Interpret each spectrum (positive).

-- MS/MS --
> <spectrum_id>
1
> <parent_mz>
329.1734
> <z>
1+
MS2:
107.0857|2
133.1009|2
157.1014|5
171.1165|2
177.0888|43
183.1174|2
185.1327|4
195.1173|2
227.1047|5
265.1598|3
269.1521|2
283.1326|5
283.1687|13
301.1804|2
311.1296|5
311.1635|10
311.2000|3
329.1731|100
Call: Low-mass fragments fit 171.1165 C13H15+, 133.1009 C10H13+, 107.0857 C8H11+. tR 7.5 min.

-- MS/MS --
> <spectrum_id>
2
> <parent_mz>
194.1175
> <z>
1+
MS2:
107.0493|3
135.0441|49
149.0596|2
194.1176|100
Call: Low-mass fragments fit 107.0493 C7H7O+. tR 7.6 min.

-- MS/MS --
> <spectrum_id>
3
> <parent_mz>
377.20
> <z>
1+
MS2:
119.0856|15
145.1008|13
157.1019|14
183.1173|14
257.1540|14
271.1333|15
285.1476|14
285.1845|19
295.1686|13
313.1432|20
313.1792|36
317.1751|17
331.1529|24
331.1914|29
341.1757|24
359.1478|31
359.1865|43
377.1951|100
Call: Likely calcium adduct ion: CaC17H36NO3Cl+. Estimated probability 0.52. tR 7.2 min.

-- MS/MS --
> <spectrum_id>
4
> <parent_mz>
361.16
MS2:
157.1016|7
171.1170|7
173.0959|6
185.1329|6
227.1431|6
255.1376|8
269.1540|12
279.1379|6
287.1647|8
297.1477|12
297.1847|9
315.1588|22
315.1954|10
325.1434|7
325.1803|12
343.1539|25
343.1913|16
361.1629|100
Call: Low-mass fragments fit 171.1170 C13H15+. tR 7.4 min.

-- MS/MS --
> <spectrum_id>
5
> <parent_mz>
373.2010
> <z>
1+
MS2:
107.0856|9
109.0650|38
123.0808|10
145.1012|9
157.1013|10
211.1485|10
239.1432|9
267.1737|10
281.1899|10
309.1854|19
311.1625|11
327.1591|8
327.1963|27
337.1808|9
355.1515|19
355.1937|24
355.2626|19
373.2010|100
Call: Low-mass fragments fit 123.0808 C8H11O+, 109.0650 C7H9O+, 107.0856 C8H11+. tR 7.7 min.

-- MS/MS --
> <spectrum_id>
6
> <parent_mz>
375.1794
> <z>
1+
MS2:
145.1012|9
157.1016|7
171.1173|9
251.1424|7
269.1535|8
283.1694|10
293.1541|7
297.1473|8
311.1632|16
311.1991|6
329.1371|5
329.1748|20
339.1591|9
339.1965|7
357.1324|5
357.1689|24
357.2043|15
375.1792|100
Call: Low-mass fragments fit 171.1173 C13H15+. tR 7.3 min.

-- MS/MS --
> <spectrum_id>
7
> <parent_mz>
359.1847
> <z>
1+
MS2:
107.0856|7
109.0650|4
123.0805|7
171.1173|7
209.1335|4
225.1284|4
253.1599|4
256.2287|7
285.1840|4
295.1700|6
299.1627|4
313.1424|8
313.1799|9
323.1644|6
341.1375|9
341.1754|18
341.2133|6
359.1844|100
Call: Low-mass fragments fit 171.1173 C13H15+, 123.0805 C8H11O+, 107.0856 C8H11+. tR 7.4 min.

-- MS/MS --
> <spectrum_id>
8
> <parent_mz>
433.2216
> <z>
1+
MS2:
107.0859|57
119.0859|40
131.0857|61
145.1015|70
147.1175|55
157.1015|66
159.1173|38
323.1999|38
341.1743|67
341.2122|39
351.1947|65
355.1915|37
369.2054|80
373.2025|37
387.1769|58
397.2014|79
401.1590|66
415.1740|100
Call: Low-mass fragments fit 147.1175 C11H15+, 131.0857 C10H11+, 107.0859 C8H11+. tR 7.4 min.

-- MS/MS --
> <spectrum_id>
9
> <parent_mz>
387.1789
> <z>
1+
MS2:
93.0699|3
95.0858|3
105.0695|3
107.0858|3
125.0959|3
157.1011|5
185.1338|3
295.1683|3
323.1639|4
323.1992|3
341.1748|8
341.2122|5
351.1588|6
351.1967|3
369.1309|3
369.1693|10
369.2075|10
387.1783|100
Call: Low-mass fragments fit 125.0959 C8H13O+, 107.0858 C8H11+, 95.0858 C7H11+. tR 7.5 min.

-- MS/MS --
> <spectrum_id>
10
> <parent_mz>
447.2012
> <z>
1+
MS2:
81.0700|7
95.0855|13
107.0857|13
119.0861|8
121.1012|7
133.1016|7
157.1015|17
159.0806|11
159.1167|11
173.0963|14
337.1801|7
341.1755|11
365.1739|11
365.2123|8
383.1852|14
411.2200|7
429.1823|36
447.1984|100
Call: Low-mass fragments fit 159.1167 C12H15+, 107.0857 C8H11+, 95.0855 C7H11+. tR 7.2 min.

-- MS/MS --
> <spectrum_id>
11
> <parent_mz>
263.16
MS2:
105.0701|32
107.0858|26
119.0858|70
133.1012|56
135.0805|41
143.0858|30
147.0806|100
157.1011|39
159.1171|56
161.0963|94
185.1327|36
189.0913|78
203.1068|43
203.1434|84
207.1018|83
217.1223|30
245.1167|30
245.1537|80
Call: Not annotated. tR 7.5 min.

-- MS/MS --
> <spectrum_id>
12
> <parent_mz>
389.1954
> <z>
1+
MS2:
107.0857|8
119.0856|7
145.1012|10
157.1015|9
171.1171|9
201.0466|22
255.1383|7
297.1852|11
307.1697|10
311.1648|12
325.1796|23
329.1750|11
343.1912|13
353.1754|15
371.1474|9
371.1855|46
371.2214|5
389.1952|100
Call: Low-mass fragments fit 171.1171 C13H15+, 119.0856 C9H11+, 107.0857 C8H11+. tR 7.4 min.

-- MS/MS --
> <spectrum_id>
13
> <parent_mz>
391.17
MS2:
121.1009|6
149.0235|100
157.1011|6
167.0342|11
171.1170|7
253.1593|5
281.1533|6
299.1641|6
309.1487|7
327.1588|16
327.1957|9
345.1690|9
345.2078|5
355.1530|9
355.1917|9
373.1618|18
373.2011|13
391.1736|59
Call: Likely calcium adduct ion: CaC16H33NO5S+. Estimated probability 0.53. tR 7.1 min.

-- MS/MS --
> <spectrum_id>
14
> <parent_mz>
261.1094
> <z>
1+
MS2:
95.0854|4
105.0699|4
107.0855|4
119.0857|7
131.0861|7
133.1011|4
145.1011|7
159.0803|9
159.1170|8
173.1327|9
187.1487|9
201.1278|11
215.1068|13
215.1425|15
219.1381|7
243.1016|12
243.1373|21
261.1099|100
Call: Low-mass fragments fit 159.1170 C12H15+, 131.0861 C10H11+, 119.0857 C9H11+. tR 7.5 min.

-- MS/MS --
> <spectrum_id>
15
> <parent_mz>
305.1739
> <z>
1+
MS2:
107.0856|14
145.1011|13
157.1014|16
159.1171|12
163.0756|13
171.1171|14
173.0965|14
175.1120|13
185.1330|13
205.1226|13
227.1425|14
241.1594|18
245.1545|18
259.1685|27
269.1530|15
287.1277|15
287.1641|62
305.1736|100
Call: Low-mass fragments fit 171.1171 C13H15+, 159.1171 C12H15+, 107.0856 C8H11+. tR 7.6 min.

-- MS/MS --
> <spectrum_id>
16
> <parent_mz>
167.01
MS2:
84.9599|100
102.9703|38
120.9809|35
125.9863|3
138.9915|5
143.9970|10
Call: Likely calcium adduct ion: CaC3H8N2O2Na+. Estimated probability 0.86. tR 7.2 min.

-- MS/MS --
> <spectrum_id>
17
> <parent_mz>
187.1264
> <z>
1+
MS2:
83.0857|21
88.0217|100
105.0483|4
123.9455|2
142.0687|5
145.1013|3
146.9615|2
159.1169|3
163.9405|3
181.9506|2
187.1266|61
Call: Low-mass fragments fit 83.0857 C6H11+. tR 7.2 min.

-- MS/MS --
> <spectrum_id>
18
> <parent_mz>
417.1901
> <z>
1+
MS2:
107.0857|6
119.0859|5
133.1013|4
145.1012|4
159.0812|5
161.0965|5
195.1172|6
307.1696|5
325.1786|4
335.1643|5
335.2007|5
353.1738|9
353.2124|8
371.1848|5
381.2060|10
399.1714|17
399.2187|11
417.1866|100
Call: Low-mass fragments fit 133.1013 C10H13+, 119.0859 C9H11+, 107.0857 C8H11+. tR 7.5 min.

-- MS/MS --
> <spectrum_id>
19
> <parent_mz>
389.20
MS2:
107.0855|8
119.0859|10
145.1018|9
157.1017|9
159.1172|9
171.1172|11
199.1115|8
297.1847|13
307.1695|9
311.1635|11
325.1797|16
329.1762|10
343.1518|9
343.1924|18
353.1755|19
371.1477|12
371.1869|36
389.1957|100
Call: Low-mass fragments fit 171.1172 C13H15+, 159.1172 C12H15+, 119.0859 C9H11+. tR 7.1 min.

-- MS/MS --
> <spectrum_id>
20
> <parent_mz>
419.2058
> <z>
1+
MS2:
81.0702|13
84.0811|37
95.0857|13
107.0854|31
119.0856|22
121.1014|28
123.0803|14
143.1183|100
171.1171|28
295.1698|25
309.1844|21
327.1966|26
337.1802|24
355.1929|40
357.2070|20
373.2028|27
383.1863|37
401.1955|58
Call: Low-mass fragments fit 143.1183 C7H15N2O+, 107.0854 C8H11+, 84.0811 C5H10N+. Often a marker: 84.0811 (lysine or pipecolate immonium); isomers are possible. tR 7.4 min.

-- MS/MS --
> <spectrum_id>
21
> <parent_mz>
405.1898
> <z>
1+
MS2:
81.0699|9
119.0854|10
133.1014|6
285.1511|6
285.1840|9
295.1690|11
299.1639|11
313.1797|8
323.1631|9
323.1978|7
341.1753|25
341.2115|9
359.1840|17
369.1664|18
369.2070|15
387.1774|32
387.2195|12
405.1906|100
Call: Low-mass fragments fit 133.1014 C10H13+, 119.0854 C9H11+, 81.0699 C6H9+. tR 7.3 min.

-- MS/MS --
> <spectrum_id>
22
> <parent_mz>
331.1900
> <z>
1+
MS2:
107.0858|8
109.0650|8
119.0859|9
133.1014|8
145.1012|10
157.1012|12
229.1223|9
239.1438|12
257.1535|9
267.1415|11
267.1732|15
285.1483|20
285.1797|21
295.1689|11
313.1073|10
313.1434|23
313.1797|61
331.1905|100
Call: Low-mass fragments fit 119.0859 C9H11+, 109.0650 C7H9O+, 107.0858 C8H11+. tR 7.2 min.

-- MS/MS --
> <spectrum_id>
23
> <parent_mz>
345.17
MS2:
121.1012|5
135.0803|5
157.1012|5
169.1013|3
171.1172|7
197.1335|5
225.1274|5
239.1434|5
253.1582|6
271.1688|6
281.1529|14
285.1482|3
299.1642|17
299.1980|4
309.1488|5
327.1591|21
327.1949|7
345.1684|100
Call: Low-mass fragments fit 171.1172 C13H15+, 135.0803 C9H11O+, 121.1012 C9H13+. tR 7.6 min.

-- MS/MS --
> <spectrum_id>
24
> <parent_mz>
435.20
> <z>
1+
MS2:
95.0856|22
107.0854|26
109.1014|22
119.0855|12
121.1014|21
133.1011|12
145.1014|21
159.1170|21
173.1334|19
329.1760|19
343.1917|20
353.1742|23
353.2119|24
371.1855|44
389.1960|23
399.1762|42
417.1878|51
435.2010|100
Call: Low-mass fragments fit 109.1014 C8H13+, 107.0854 C8H11+, 95.0856 C7H11+. tR 7.2 min.

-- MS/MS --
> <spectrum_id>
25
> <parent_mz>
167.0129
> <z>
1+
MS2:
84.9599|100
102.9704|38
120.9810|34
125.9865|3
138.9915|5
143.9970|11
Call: Likely inorganic or metal-containing ion. Estimated probability 0.80. tR 7.4 min.

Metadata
Source given for the study: environmental samples
MS platform: Q Exactive
Preparation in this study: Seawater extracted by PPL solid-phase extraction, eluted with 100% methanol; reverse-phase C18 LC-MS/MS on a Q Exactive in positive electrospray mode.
Sample metadata: method: C18 reverse phase, positive ESI, Q Exactive; material: seawater dissolved organic matter; extract: PPL solid-phase extraction, methanol elution
Data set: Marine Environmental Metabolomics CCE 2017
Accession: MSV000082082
